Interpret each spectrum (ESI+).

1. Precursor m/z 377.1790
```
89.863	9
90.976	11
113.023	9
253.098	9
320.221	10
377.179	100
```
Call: The ion is C16H26N4NaO5+. This ion alone may not settle the call. Eluted at 9.7 min. Energy setting: 35.

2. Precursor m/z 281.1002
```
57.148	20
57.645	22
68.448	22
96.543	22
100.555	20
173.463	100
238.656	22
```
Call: The ion is C10H18KN4O3+. This ion alone may not settle the call. Some main peaks are unassigned, so the spectrum may be mixed. Eluted at 9.7 min. Energy setting: 35.

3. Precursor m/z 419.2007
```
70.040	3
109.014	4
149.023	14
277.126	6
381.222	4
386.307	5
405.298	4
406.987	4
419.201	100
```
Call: Likely formula C17H28N6O5 ([M+Na]+, ion C17H28N6NaO5+). This ion alone may not settle the call. Confidence 0.75. Eluted at 9.7 min. Energy setting: 35.
Assigned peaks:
- 419.201 precursor
- 277.126 C11H18N4NaO3+
- 149.023 C8H5O3+

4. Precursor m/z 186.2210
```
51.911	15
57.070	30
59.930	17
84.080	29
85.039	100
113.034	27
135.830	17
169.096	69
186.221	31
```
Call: The ion is C12H28N+. A better scan would help confirm this. Some main peaks are unassigned, so the spectrum may be mixed. The spectrum may be mixed. Eluted at 9.7 min. Energy setting: 35.

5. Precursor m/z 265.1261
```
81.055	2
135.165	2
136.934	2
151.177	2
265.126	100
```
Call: Best ion formula, uncertain: C10H18N4NaO3+. A better scan would help confirm this. Eluted at 9.7 min. Energy setting: 35.

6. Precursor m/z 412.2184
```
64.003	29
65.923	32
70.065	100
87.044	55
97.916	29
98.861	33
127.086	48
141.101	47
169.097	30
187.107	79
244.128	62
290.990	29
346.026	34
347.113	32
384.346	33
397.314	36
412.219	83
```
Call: Likely formula C18H29N5O6 ([M+H]+, ion C18H30N5O6+). A better scan would help confirm this. Confidence 0.78. Eluted at 9.6 min. Energy setting: 35.
Assigned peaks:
- 412.219 precursor
- 244.128 C10H18N3O4+
- 187.107 C8H15N2O3+
- 169.097 C8H13N2O2+
- 141.101 C7H13N2O+
- 127.086 C6H11N2O+
- 87.044 C4H7O2+
- 70.065 C4H8N+
Chance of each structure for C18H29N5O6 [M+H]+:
- CC(NC(=O)C1CCCN1C(=O)CNC(=O)C(C)NC(=O)C1CCCN1)C(=O)O (in silico), p=10%
- something else, p=90%

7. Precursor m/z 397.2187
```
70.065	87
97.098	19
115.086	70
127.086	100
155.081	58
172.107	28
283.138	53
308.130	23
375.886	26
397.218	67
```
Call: Likely formula C17H28N6O5 ([M+H]+, ion C17H29N6O5+). Confidence 0.79. Eluted at 9.7 min. Energy setting: 35.
Assigned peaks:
- 397.218 precursor
- 283.138 C12H19N4O4+
- 172.107 C7H14N3O2+
- 155.081 C7H11N2O2+
- 127.086 C6H11N2O+
- 115.086 C5H11N2O+
- 70.065 C4H8N+
Chance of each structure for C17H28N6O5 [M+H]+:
- NCC(=O)N1CCCC1C(=O)NC(CCC(N)=O)C(=O)N1CCCC1C(N)=O (in silico), p=16%
- CC(NC(=O)C1CCCN1C(=O)CN)C(=O)NCC(=O)N1CCCC1C(N)=O, p=9%
- something else, p=75%

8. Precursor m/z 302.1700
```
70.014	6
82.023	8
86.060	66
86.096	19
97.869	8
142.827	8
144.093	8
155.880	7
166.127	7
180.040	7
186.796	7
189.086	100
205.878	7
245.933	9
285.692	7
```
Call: Likely formula C13H23N3O5 ([M+H]+, ion C13H24N3O5+). A better scan would help confirm this. Confidence 0.72. Eluted at 9.7 min. Energy setting: 35.
Assigned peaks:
- 189.086 C7H13N2O4+
- 86.096 C5H12N+
- 86.060 C4H8NO+
Chance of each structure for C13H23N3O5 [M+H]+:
- CCC(C)C(N)C(=O)N1CC(O)CC1C(=O)NCC(=O)O (in silico), p=12%
- something else, p=88%

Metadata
Organism or sample type: Homo sapiens
Instrument: Obitrap ID-X Tribrid
Sample metadata: method: HILIC, positive ESI, metabolomics; material: tibial bone; clinical group: deceased body donor; time: 790 days post-mortem; decomposition stage: Skeletonised
Project: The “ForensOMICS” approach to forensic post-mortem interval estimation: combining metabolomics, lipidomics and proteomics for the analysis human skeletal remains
